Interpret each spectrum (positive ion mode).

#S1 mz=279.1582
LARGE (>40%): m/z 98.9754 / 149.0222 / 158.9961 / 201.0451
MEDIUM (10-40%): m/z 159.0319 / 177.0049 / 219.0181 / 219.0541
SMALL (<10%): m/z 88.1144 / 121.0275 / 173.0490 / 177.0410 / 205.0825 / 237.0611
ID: Likely calcium adduct ion: CaC10H27N2O4+. (p = 0.73). Retention time: 212 s.

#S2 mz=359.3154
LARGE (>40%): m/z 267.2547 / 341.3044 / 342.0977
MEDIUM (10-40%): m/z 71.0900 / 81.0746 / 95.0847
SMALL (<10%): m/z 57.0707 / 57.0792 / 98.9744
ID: Composition C21H43O4+; not identified further. Retention time: 224 s.

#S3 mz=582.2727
LARGE (>40%): m/z 565.2467 [C29H43O7P2+ (loss of NH3)]
MEDIUM (10-40%): m/z 223.0544 / 509.1821 [C25H35O7P2+ (loss of C4H11N)] / 582.2691 [C29H46NO7P2+ precursor]
SMALL (<10%): m/z 215.1448 / 241.0617 / 279.1132 / 397.0572 / 453.1133 / 453.1312
ID: Best ion formula, uncertain: C29H46NO7P2+. (p = 0.59). Retention time: 211 s.

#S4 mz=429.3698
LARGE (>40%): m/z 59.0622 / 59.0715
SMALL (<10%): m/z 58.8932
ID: Best ion formula, uncertain: C24H49N2O4+. This ion alone may not settle the call. Retention time: 213 s.

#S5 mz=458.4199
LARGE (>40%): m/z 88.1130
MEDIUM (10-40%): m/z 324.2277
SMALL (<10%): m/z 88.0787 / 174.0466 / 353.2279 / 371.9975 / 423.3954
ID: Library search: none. Candidate ion formulas, none certain: C27H56NO4+, score 0.40. Small ions: 88.1130 C5H14N+. Retention time: 213 s.

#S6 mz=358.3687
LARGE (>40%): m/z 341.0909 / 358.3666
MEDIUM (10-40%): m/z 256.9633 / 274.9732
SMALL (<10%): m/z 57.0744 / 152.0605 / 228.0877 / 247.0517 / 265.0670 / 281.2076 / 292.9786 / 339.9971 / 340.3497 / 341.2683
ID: Best ion formula, uncertain: C22H48NO2+. Retention time: 215 s.

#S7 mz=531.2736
LARGE (>40%): m/z 119.0855 [C9H11+] / 531.2723 [C33H39O6+ precursor]
MEDIUM (10-40%): m/z 133.0655 [C9H9O+] / 397.2026 [C24H29O5+ (loss of C9H10O)]
SMALL (<10%): m/z 235.1528 [C11H23O5+] / 251.1454 [C18H19O+] / 279.1242 [C15H19O5+] / 307.1186 [C16H19O6+] / 356.2813 / 362.8855 / 369.2686 / 370.2717 / 411.1847 / 426.8674
ID: Best ion formula, uncertain: C33H39O6+. This ion alone may not settle the call. (p = 0.81). Retention time: 218 s.

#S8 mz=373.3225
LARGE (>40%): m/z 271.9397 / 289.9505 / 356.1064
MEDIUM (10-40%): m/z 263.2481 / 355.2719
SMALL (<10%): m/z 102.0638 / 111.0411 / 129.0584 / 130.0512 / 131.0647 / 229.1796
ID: Best ion formula, uncertain: C22H43O4+. What was isolated is the M+2 isotope of that ion. Retention time: 212 s.

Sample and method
Organism: Homo sapiens
Sample: method: positive mode; clinical group: epiretinal membrane; material: vitreous body
Project: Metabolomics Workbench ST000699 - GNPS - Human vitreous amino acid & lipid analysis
